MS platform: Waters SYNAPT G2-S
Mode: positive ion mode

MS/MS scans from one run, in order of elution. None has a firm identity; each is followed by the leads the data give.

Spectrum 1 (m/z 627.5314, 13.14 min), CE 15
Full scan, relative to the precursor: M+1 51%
91.0535 52 C7H7+
93.0698 31 C7H9+
95.0862 51 C7H11+
105.0703 41 C8H9+
109.1010 39 C8H13+
119.0860 23 C9H11+
129.0701 35 C10H9+
131.0837 29 C10H11+
147.1179 32 C11H15+
173.1296 20
187.1433 24
187.1484 22 C14H19+
189.1643 21 C14H21+
203.1773 46 C15H23+
269.2274 35 C20H29+
341.3027 502 C21H41O3+
342.3036 88
360.0980 24
557.3118 25
578.9402 21
616.9725 20
627.5303 999 precursor
Result: Best ion formula, uncertain: C41H71O4+.

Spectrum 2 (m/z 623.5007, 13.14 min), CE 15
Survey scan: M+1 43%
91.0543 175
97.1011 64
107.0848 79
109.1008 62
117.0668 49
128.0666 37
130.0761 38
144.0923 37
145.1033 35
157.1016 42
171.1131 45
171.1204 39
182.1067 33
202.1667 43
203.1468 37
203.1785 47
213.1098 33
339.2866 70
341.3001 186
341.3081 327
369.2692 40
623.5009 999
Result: Unassigned.

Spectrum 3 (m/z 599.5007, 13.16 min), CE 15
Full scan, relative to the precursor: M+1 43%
67.0538 23 C5H7+
81.0698 30 C6H9+
83.0857 19
91.0545 60 C7H7+
93.0695 25 C7H9+
95.0862 17
105.0699 47 C8H9+
107.0842 18
109.1005 23 C8H13+
119.0858 30 C9H11+
131.0860 37 C10H11+
133.1011 52 C10H13+
143.0860 25 C11H11+
147.1165 21 C11H15+
157.1023 18
203.1796 38 C15H23+
269.2246 27 C20H29+
313.2728 499 C19H37O3+
314.2754 117
315.2784 17
455.1105 16
599.4998 999 precursor
Result: Best ion formula, uncertain: C39H67O4+. This scan alone may not settle the call. (p = 0.72)

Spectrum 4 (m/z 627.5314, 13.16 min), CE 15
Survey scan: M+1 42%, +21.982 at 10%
87.9731 21
91.0542 68 C7H7+
93.0695 29 C7H9+
94.0728 18
105.0715 55
109.1013 65 C8H13+
133.0993 39 C10H13+
147.1206 20
149.1334 20 C11H17+
161.1344 20
201.1271 18 C14H17O+
203.1798 26 C15H23+
204.1882 18
269.2283 38 C20H29+
285.2824 18
287.2376 20 C20H31O+
341.3040 424 C21H41O3+
342.3049 118
395.3139 44 C24H43O4+
483.7961 36
510.2794 22
627.5316 999 precursor
Result: Best ion formula, uncertain: C41H71O4+.

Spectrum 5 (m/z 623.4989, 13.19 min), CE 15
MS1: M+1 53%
67.0556 124 C5H7+
81.0702 179 C6H9+
91.0559 65
95.0862 110 C7H11+
97.0997 59 C7H13+
105.0687 91
117.0710 114 C9H9+
119.0878 75
129.0708 92 C10H9+
131.0839 151
133.0997 78
143.0840 115
145.1011 154 C11H13+
171.1224 92
185.1333 82 C14H17+
199.1467 80
201.1656 105
267.2106 76 C20H27+
339.2908 102 C21H39O3+
341.3038 698 C21H41O3+
454.8741 62
623.4997 999 precursor
Result: Best ion formula, uncertain: C39H68NaO4+. Another ion of the same compound would help confirm this. (p = 0.68)

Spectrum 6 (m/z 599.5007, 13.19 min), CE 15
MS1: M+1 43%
81.0693 31 C6H9+
91.0542 39 C7H7+
95.0864 37 C7H11+
97.0653 16 C6H9O+
105.0704 49 C8H9+
109.0996 23 C8H13+
117.0699 13
119.0857 18 C9H11+
121.1017 24 C9H13+
133.1009 32 C10H13+
147.1171 20 C11H15+
159.1182 13
161.1327 13
171.1164 13
185.1321 15 C14H17+
203.1779 57 C15H23+
269.2257 23 C20H29+
287.2351 13
313.2728 374 C19H37O3+
314.2763 69
367.2793 25 C22H39O4+
599.5012 999 precursor
Result: Best ion formula, uncertain: C39H67O4+. This scan alone may not settle the call. (p = 0.72)

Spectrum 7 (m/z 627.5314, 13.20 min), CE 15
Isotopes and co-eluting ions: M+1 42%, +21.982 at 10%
67.0547 25 C5H7+
81.0694 33 C6H9+
91.0542 41 C7H7+
95.0875 45
105.0703 53 C8H9+
109.1023 27 C8H13+
117.0697 45 C9H9+
119.0869 41 C9H11+
129.0730 40
131.0868 29 C10H11+
135.1175 45 C10H15+
143.0852 27 C11H11+
145.1016 97 C11H13+
159.1172 36 C12H15+
167.0923 29
202.1664 25
269.2239 28 C20H29+
288.2377 22
341.3036 511 C21H41O3+
342.3058 122
343.2980 25 C24H39O+
627.5320 999 precursor
Result: Best ion formula, uncertain: C41H71O4+.

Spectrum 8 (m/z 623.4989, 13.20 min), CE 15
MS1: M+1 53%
81.0699 38 C6H9+
85.1007 51 C6H13+
91.0545 73 C7H7+
93.0698 61 C7H9+
105.0673 37
117.0698 70 C9H9+
119.0866 53 C9H11+
131.0865 50 C10H11+
133.1008 36 C10H13+
145.1031 53
157.1003 40 C12H13+
161.1317 55 C12H17+
163.1437 36
173.1296 45
185.1336 63 C14H17+
270.0997 61
285.2168 46
339.2833 72 C19H40NaO3+
339.2909 89 C21H39O3+
341.3026 325 C21H41O3+
395.3196 67
623.5000 999 precursor
Result: Best ion formula, uncertain: C39H68NaO4+. Another ion of the same compound would help confirm this. (p = 0.62)
